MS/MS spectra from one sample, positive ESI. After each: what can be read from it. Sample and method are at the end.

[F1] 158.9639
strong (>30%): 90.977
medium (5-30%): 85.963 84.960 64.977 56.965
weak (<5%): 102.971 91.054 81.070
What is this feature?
Likely inorganic or metal-containing ion. (p = 0.80). RT 11.2 min. CE 60.

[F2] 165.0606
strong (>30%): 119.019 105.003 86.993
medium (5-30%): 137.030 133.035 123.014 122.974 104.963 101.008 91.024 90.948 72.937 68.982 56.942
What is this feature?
Probably not a sample metabolite as such: magnesium adduct ion, MgC4H13O5+. (p = 0.82) The spectrum may be mixed. RT 11.3 min. CE 60.

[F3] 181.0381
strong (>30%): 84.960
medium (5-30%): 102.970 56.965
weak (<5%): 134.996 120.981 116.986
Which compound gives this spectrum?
Likely inorganic or metal-containing ion. (p = 0.80). RT 11.3 min. CE 60.

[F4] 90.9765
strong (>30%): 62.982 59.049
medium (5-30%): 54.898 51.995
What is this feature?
Likely inorganic or metal-containing ion. A better scan would help confirm this. (p = 0.78). RT 11.3 min. CE 60.

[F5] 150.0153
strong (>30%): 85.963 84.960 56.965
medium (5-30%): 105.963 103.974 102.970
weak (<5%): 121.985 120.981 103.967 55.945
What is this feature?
Likely inorganic or metal-containing ion. (p = 0.80) The spectrum may be mixed. RT 11.3 min. CE 60.

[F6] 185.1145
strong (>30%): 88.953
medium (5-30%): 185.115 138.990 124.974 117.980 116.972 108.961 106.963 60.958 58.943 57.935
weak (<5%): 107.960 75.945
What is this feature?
Likely inorganic or metal-containing ion. (p = 0.80) The spectrum may be mixed. RT 11.3 min. CE 60.

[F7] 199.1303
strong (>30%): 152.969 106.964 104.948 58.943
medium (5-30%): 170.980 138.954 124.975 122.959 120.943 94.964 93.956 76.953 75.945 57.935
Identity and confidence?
Likely inorganic or metal-containing ion. (p = 0.80). RT 11.3 min. CE 60.

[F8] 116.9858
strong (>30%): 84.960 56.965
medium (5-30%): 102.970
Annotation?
Likely inorganic or metal-containing ion. (p = 0.80). RT 11.3 min. CE 60.

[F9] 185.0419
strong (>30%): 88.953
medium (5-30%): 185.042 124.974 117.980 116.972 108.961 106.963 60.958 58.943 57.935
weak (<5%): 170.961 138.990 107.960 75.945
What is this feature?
Likely inorganic or metal-containing ion. (p = 0.80) The spectrum may be mixed. RT 11.3 min. CE 60.

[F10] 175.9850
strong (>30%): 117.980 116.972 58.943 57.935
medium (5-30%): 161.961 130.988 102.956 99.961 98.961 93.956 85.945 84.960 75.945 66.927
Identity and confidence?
Likely inorganic or metal-containing ion. (p = 0.80). RT 11.3 min. CE 60.

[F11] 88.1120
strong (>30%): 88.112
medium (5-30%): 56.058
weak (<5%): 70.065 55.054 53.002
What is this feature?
Best ion formula, uncertain: C5H14N+. RT 11.3 min. CE 60.

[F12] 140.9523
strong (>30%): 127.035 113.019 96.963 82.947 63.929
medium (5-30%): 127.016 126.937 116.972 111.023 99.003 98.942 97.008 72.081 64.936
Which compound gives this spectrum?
Mass differences fit C2H2O to 98.942, CO2 to 96.963. No confident formula. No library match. RT 11.3 min. CE 60.

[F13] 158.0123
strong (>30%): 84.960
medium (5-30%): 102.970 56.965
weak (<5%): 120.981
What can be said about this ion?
Probably not a sample metabolite as such: calcium adduct ion, CaC4H8NO3+. (p = 0.67). RT 11.3 min. CE 60.

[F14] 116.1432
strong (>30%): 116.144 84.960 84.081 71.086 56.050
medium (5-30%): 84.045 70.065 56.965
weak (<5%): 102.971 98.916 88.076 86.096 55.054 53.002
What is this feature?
Best ion formula, uncertain: C7H18N+. RT 11.3 min. CE 60.

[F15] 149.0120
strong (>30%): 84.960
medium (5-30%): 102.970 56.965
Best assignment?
Probably not a sample metabolite as such: calcium adduct ion, CaC3H9O4+. (p = 0.96). RT 11.3 min. CE 60.

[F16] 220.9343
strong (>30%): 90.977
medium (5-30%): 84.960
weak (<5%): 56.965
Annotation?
Likely inorganic or metal-containing ion. (p = 0.80). RT 11.3 min. CE 60.

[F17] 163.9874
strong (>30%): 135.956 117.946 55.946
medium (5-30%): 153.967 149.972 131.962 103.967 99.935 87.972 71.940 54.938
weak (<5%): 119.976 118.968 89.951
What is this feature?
Likely inorganic or metal-containing ion. (p = 0.80). RT 11.3 min. CE 60.

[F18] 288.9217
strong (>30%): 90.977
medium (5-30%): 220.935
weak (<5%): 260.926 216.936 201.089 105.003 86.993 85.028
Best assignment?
Likely inorganic or metal-containing ion. (p = 0.80). RT 11.3 min. CE 60.

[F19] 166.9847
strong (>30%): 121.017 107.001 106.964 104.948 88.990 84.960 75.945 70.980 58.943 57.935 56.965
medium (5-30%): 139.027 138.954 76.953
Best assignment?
Likely inorganic or metal-containing ion. (p = 0.80) The spectrum may be mixed. RT 11.3 min. CE 60.

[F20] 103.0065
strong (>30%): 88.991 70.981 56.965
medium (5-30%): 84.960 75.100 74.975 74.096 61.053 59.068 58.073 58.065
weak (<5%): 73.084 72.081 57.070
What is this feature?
Probably not a sample metabolite as such: calcium adduct ion, CaC2H7O2+. (p = 0.87). RT 11.3 min. CE 60.

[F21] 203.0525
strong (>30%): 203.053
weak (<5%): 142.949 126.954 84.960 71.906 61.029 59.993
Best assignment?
Best ion formula, uncertain: C6H12NaO6+. A better scan would help confirm this. RT 11.3 min. CE 60.

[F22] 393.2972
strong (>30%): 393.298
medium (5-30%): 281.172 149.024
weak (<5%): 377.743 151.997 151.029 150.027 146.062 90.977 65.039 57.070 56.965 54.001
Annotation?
Likely Di(2-ethylhexyl) adipate, CCCCC(CC)COC(=O)CCCCC(=O)OCC(CC)CCCC (C22H42O4, [M+Na]+). RT 11.3 min. CE 60.

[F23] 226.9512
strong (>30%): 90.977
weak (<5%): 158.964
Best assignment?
Probably not a sample metabolite as such: salt cluster ion, C3H3O6Na4+. (p = 0.97). RT 11.3 min. CE 60.

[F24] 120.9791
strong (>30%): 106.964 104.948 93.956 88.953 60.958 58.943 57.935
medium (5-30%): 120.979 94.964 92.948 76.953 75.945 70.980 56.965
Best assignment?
Likely inorganic or metal-containing ion. (p = 0.80). RT 11.3 min. CE 60.

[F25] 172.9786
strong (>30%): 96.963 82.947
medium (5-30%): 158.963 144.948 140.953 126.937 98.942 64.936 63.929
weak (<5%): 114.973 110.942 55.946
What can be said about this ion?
Likely inorganic or metal-containing ion. (p = 0.80). RT 11.3 min. CE 60.

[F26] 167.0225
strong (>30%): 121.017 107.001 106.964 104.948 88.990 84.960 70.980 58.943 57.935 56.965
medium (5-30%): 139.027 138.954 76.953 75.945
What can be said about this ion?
Likely inorganic or metal-containing ion. (p = 0.80) The spectrum may be mixed. RT 11.3 min. CE 60.

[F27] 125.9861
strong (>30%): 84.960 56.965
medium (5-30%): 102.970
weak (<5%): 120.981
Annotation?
Probably not a sample metabolite as such: calcium adduct ion, CaC3H4NO2+. (p = 0.65). RT 11.3 min. CE 60.

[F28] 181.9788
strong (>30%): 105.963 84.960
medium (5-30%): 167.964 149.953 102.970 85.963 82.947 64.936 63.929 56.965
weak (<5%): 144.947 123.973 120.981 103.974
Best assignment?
Likely inorganic or metal-containing ion. (p = 0.80). RT 11.3 min. CE 60.

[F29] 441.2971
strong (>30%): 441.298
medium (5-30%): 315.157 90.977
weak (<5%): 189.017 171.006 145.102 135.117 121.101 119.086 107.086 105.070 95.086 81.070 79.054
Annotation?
Best ion formula, uncertain: C26H42NaO4+. Class: Benzene and substituted derivatives. (p = 0.70). RT 11.4 min. CE 60.
Candidates for C26H42O4 [M+Na]+, with the chance of each: Diisononyl phthalate, CC(C)CCCCCCOC(=O)c1ccccc1C(=O)OCCCCCCC(C)C 0.23; none of these 0.77
Peaks: 79.054: C6H7+; 81.070: C6H9+; 95.086: C7H11+; 105.070: C8H9+; 107.086: C8H11+; 119.086: C9H11+; 121.101: C9H13+; 135.117: C10H15+; 145.102: C11H13+; 315.157: C17H24NaO4+; 441.298: C26H42NaO4+ precursor

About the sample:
Organism: Cormus domestica
Acquired on: Thermo Q Exactive Orbitrap
Preparation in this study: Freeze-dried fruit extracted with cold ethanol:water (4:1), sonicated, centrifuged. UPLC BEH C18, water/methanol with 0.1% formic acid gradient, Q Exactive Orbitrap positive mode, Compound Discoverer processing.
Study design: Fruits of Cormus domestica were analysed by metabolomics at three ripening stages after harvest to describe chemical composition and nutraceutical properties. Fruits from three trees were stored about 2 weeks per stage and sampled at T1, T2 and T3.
Material: fruit
Method: positive mode, data-dependent top5 MS2
Time: T1 (harvest ripening stage 1)
Extract: ethanol:water 4:1
Dataset: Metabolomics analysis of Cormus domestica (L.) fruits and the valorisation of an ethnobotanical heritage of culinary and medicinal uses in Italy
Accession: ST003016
